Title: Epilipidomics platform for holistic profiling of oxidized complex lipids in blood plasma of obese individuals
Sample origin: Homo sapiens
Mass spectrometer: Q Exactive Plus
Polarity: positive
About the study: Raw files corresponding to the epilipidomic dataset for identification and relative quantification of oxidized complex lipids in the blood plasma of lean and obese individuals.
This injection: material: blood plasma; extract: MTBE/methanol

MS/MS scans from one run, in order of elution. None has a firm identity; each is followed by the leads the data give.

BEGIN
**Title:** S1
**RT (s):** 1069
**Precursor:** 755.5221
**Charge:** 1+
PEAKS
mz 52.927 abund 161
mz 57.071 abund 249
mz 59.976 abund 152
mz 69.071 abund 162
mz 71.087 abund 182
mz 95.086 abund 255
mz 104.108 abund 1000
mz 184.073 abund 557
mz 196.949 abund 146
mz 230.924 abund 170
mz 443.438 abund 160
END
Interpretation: Fragments with one fitting formula: 104.108 C5H14NO+, 95.086 C7H11+. Commonly read as 104.108 (choline), though other structures fit.

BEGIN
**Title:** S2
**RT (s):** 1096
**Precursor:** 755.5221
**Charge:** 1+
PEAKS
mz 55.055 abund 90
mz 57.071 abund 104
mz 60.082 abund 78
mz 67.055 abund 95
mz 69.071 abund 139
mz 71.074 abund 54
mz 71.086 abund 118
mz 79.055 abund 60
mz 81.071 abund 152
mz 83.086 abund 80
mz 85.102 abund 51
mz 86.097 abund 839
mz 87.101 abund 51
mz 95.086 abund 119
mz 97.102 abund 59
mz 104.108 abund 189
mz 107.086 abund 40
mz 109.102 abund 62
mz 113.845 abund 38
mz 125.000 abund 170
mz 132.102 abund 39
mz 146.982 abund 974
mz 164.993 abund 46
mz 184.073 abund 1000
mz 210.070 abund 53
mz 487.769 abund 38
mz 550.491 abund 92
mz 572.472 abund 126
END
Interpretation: Fragments with one fitting formula: 104.108 C5H14NO+, 95.086 C7H11+, 86.097 C5H12N+, 81.071 C6H9+, 71.086 C5H11+. Commonly read as 104.108 (choline), though other structures fit.

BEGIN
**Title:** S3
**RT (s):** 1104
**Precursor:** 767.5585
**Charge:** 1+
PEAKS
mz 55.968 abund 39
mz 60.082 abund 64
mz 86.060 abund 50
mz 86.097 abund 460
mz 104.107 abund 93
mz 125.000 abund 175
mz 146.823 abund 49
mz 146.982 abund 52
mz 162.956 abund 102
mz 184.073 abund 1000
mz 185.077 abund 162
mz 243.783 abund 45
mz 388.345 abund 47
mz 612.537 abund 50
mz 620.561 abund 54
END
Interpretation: Fragments with one fitting formula: 104.107 C5H14NO+, 86.097 C5H12N+.

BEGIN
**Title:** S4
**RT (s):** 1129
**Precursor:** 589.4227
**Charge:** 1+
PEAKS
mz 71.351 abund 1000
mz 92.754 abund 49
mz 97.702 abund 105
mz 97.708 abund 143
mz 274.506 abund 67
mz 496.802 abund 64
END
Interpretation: Best ion formula, uncertain: C32H62O7P+. This scan alone may not settle the call. Some main peaks are unassigned, so the spectrum may be mixed.

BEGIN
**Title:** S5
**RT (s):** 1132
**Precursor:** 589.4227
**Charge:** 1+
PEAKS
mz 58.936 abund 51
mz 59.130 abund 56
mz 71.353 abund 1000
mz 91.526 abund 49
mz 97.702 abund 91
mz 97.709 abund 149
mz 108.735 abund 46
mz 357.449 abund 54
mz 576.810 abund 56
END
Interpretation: Best ion formula, uncertain: C32H62O7P+. This scan alone may not settle the call. Some main peaks are unassigned, so the spectrum may be mixed.

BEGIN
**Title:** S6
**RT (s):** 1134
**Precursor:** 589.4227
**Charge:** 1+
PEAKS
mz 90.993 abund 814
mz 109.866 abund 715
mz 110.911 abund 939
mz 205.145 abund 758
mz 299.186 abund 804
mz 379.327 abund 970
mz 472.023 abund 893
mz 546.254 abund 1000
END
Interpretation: Best ion formula, uncertain: C32H62O7P+. This scan alone may not settle the call.

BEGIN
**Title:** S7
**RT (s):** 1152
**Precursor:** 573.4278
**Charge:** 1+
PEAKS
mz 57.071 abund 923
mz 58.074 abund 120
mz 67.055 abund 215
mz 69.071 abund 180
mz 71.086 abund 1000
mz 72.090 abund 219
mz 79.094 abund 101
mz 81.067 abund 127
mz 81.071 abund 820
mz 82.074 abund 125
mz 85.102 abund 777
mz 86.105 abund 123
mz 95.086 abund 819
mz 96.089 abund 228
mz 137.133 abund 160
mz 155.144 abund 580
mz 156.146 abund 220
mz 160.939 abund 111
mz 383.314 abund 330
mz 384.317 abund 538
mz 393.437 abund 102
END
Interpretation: Fragments with one fitting formula: 155.144 C10H19O+, 95.086 C7H11+, 85.102 C6H13+, 81.071 C6H9+, 71.086 C5H11+.

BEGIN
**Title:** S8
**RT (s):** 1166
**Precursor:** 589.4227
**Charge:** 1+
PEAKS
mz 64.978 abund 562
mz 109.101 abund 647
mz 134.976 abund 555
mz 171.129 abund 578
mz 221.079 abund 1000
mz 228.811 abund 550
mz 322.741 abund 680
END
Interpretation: Best ion formula, uncertain: C32H62O7P+. This scan alone may not settle the call.

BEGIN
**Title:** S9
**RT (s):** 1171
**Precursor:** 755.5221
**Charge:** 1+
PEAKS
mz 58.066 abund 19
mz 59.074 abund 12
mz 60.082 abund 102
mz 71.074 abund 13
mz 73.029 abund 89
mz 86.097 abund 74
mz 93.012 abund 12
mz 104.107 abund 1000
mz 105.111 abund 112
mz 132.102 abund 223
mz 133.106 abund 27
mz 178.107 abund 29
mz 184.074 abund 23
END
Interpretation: Fragments with one fitting formula: 104.107 C5H14NO+, 86.097 C5H12N+, 73.029 C3H5O2+. Commonly read as 104.107 (choline), though other structures fit.

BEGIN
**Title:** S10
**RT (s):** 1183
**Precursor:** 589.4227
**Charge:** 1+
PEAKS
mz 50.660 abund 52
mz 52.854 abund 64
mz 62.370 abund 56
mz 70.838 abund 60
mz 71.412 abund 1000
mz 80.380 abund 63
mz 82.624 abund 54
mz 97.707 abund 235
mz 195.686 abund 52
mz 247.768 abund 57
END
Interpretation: Best ion formula, uncertain: C32H62O7P+. This scan alone may not settle the call. Some main peaks are unassigned, so the spectrum may be mixed.

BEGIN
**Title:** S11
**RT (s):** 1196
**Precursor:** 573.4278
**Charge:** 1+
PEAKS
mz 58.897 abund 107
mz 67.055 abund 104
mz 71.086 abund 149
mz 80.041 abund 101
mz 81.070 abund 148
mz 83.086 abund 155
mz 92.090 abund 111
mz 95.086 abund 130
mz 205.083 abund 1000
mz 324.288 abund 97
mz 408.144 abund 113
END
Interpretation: Best ion formula, uncertain: C37H58NaO3+. This scan alone may not settle the call.

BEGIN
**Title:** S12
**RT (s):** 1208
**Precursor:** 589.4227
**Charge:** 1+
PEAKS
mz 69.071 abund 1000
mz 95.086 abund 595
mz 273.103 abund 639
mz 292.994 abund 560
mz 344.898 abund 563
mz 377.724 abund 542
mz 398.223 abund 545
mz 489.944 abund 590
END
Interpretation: Best ion formula, uncertain: C32H62O7P+. This scan alone may not settle the call.

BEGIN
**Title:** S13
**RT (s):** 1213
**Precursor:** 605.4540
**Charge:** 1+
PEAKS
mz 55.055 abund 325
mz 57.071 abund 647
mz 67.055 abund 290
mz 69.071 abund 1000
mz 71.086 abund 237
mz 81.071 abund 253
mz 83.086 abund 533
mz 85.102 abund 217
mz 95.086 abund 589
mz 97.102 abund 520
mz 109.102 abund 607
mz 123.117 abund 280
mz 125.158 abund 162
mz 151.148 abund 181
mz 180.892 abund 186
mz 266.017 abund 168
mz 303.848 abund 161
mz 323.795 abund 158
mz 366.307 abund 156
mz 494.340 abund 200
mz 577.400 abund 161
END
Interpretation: Fragments with one fitting formula: 109.102 C8H13+, 97.102 C7H13+, 95.086 C7H11+, 83.086 C6H11+, 69.071 C5H9+.

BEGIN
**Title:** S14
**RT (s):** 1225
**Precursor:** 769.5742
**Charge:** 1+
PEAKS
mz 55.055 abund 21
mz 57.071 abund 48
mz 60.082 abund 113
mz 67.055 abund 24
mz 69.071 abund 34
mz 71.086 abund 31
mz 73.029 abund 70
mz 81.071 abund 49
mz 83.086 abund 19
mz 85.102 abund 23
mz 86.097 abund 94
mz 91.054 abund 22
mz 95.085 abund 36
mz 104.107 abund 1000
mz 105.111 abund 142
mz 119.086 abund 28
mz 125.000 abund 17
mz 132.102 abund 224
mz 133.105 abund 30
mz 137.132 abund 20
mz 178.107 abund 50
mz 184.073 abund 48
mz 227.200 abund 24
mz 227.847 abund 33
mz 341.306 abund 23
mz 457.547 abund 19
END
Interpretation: Fragments with one fitting formula: 104.107 C5H14NO+, 86.097 C5H12N+, 73.029 C3H5O2+. Commonly read as 104.107 (choline), though other structures fit.

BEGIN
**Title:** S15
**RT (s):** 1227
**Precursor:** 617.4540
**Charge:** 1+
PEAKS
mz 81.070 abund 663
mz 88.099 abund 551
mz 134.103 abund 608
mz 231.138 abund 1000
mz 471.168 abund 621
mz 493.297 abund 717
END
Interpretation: Best ion formula, uncertain: C34H66O7P+. This scan alone may not settle the call. Some main peaks are unassigned, so the spectrum may be mixed.

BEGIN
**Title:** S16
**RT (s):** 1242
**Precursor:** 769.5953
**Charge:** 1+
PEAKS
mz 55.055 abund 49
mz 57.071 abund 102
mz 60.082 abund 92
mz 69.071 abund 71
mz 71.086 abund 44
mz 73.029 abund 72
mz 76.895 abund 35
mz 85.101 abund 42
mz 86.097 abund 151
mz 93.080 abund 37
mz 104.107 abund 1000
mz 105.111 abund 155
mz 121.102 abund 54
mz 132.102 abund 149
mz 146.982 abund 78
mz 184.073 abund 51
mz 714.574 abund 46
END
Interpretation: Fragments with one fitting formula: 121.102 C9H13+, 104.107 C5H14NO+, 86.097 C5H12N+, 73.029 C3H5O2+, 69.071 C5H9+. Commonly read as 104.107 (choline), though other structures fit.

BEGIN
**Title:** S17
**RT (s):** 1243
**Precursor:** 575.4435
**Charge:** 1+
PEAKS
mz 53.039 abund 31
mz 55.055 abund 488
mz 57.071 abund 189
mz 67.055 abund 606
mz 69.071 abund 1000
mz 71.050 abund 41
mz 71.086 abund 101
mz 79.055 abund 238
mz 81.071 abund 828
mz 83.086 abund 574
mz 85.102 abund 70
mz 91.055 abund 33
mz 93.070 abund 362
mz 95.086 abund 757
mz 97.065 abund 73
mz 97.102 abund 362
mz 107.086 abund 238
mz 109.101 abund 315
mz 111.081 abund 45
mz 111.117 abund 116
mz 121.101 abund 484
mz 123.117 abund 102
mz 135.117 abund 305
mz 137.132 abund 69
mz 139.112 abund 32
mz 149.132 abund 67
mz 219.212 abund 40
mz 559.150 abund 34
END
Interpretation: Fragments with one fitting formula: 121.101 C9H13+, 95.086 C7H11+, 83.086 C6H11+, 81.071 C6H9+, 69.071 C5H9+. Candidate ion formulas, none certain: C32H64O6P+ 0.37.

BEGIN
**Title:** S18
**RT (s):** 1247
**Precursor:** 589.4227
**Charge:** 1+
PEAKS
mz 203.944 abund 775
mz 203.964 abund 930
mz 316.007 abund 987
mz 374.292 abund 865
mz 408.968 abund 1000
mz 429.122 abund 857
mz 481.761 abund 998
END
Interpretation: Best ion formula, uncertain: C32H62O7P+. This scan alone may not settle the call.

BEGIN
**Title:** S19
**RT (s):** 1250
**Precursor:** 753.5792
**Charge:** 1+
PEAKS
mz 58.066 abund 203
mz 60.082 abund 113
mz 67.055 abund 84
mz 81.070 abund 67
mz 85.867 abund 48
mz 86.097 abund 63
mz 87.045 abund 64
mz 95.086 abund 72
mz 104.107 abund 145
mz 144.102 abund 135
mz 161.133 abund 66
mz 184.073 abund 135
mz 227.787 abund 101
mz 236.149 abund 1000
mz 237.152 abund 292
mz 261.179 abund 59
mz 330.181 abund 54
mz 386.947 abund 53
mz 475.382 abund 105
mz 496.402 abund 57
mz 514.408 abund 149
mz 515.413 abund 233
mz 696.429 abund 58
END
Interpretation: Fragments with one fitting formula: 144.102 C7H14NO2+, 104.107 C5H14NO+, 95.086 C7H11+, 81.070 C6H9+, 67.055 C5H7+.
